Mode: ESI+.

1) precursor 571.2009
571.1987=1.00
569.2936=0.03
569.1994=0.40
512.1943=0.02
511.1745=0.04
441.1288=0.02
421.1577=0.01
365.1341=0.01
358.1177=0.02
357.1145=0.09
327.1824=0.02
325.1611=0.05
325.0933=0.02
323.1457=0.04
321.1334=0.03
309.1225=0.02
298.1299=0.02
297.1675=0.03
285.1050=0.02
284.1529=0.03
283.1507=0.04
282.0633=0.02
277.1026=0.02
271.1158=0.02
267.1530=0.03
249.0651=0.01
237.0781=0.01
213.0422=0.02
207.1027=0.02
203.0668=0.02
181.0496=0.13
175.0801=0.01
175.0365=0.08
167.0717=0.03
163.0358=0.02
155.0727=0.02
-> Ion formula probably C26H35O14+. This scan alone may not settle the call. Observed at 218 s.

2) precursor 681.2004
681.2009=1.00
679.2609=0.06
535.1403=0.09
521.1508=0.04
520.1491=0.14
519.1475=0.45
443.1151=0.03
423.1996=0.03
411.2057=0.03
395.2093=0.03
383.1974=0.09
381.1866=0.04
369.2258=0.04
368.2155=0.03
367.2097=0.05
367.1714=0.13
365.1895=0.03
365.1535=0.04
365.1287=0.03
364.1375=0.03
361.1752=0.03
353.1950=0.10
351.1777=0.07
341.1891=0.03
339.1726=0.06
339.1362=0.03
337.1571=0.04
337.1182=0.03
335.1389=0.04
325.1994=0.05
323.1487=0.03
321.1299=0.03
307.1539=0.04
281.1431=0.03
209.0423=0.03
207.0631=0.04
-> Precursor loses C6H10O4 to 535.1403, C6H10O5 to 519.1475. Ion formula probably C29H38NaO17+. (p = 0.58). Observed at 227 s.

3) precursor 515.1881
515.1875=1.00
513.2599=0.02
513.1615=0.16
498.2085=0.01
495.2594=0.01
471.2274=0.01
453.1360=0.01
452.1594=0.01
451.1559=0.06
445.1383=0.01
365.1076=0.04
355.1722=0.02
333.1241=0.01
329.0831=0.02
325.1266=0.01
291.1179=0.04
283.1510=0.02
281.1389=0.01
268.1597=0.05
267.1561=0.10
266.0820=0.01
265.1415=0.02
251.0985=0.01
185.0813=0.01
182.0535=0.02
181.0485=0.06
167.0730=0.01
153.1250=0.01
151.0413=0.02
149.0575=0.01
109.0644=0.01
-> Peaks explained: 329.0831 C12H18NaO9+, 291.1179 C14H20NaO5+, 267.1561 C13H24NaO4+. Ion formula probably C25H32NaO10+. (p = 0.51). Observed at 229 s.

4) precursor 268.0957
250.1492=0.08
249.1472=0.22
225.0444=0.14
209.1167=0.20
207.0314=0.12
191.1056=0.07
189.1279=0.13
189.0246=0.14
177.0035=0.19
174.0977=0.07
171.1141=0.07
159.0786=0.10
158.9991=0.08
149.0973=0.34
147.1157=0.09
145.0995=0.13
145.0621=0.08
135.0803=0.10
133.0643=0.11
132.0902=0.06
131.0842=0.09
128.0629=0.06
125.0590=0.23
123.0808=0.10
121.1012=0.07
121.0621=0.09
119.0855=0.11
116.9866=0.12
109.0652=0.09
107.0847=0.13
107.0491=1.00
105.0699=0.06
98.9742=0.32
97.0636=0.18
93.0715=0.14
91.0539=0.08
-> By mass alone: 93.0715 C7H9+. Observed at 253 s.

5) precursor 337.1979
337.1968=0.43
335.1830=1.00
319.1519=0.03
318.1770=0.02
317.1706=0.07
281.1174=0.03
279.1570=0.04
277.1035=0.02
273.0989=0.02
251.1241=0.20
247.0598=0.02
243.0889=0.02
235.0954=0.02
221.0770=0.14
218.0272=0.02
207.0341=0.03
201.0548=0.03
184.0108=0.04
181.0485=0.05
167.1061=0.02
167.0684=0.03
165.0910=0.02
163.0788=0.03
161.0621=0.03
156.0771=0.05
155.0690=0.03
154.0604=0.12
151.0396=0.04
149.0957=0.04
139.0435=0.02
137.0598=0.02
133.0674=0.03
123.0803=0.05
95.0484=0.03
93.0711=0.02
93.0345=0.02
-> Ion formula probably C17H30NaO5+. This scan alone may not settle the call. Observed at 265 s.

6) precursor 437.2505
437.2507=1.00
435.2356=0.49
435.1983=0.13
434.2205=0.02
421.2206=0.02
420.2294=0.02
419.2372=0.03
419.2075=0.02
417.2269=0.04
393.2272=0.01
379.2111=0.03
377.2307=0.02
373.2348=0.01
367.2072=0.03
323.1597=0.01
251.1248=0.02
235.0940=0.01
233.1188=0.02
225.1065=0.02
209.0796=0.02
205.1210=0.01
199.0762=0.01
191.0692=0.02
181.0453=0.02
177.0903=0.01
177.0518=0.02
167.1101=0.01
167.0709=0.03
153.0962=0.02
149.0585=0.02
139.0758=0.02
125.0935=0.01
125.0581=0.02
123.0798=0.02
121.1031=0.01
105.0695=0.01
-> Ion formula probably C22H38NaO7+. This scan alone may not settle the call. Observed at 267 s.

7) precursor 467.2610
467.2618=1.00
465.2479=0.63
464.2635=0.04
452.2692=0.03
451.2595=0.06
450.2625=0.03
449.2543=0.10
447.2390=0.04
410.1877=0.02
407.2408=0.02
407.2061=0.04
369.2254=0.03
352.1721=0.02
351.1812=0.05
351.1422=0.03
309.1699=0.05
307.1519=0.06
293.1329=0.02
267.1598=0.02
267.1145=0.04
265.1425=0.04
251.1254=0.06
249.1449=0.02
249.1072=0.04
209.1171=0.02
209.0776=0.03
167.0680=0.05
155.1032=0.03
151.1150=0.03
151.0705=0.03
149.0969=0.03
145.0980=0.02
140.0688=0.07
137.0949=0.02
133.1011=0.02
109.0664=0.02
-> Unassigned. Observed at 268 s.

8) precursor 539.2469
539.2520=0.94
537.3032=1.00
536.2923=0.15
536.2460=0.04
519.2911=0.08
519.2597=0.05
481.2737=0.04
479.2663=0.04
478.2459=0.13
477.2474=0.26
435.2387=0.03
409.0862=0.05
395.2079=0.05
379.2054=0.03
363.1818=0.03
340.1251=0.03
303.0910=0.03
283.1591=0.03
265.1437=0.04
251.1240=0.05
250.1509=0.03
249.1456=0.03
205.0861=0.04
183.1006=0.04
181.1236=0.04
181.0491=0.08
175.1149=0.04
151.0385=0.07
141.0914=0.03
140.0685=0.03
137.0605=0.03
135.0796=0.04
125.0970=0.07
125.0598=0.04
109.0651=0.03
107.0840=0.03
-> The ion is C25H40NaO11+. This scan alone may not settle the call. Observed at 272 s.

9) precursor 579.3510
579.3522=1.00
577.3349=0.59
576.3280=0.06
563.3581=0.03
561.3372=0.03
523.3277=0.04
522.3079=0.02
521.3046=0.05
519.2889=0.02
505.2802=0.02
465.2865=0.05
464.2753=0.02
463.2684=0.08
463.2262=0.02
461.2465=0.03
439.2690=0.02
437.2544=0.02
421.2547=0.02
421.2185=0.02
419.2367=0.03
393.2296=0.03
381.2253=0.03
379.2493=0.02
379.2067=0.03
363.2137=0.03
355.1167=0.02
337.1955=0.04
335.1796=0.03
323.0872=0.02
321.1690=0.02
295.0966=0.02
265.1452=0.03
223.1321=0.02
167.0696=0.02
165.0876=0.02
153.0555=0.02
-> Tentative formulas, best first: C27H51N2O11+ 0.18; C30H52NaO9+ 0.10. Observed at 309 s.

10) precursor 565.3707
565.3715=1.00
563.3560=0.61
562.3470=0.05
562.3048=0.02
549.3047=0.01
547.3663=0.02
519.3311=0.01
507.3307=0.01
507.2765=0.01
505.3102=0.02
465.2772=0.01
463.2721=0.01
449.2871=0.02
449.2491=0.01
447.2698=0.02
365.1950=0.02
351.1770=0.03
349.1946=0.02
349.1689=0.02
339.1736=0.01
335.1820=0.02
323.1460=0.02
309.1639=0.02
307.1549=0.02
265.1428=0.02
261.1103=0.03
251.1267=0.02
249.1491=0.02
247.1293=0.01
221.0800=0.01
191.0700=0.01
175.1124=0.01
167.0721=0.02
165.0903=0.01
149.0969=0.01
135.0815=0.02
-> Tentative formulas, best first: C32H53O8+ 0.11. Observed at 314 s.

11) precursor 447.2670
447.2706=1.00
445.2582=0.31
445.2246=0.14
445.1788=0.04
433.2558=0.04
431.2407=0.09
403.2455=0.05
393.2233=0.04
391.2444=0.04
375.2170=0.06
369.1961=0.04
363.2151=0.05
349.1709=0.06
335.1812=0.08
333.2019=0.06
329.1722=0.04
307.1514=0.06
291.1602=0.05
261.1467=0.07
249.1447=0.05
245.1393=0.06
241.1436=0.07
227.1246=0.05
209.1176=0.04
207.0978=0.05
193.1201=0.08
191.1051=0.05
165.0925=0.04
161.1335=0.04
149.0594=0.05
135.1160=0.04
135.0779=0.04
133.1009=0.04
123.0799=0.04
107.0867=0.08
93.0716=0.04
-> By mass alone: 107.0867 C8H11+, 93.0716 C7H9+. Observed at 345 s.

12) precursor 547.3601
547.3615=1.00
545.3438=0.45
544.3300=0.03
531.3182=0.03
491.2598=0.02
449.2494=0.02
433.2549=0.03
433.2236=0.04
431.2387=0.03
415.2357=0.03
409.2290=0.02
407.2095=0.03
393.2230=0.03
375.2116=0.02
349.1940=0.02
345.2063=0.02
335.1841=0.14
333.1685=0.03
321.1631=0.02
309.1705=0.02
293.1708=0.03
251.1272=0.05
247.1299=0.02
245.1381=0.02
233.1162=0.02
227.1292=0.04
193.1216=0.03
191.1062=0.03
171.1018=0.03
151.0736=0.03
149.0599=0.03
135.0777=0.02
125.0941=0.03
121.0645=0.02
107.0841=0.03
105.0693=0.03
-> Tentative formulas, best first: C30H52NaO7+ 0.12. Observed at 347 s.

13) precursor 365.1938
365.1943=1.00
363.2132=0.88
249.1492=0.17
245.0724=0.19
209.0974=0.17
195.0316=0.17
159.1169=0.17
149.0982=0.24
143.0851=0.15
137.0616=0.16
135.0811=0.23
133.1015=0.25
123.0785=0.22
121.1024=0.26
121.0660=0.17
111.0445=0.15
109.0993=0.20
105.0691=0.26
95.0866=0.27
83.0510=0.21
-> By mass alone: 121.1024 C9H13+, 95.0866 C7H11+, 83.0510 C5H7O+. Observed at 356 s.

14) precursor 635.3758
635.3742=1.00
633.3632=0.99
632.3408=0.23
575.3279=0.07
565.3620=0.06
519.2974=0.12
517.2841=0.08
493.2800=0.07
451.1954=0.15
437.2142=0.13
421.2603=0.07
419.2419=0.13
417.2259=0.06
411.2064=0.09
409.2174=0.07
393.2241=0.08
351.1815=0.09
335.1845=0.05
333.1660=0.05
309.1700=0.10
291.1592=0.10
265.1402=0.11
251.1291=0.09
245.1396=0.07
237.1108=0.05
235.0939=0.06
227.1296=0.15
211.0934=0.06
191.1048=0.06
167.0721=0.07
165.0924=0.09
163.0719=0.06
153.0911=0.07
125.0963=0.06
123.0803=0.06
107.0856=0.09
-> Tentative formulas, best first: C33H56NaO10+ 0.12. Observed at 356 s.

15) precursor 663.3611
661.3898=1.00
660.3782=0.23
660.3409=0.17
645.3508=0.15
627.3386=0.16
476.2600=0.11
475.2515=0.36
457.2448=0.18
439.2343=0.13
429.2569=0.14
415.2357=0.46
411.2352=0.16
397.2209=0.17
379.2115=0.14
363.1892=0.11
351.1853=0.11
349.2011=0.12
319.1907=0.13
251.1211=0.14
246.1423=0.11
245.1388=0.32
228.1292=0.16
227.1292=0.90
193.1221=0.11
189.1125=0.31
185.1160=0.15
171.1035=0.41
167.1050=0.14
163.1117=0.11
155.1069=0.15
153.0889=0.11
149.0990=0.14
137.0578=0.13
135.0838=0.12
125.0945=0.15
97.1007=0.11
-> Precursor loses H2O to 645.3508, 2 H2O to 627.3386. By mass alone: 97.1007 C7H13+. Observed at 357 s.

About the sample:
Sample origin: Homo sapiens
Instrument: maXis
Study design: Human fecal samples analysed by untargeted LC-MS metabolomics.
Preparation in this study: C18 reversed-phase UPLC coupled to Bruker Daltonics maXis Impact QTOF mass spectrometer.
Run details: method: C18 reversed-phase UPLC, Bruker maXis Impact QTOF; material: feces
Dataset: ONR - Human- QTOF
Keywords: human, fecal
MassIVE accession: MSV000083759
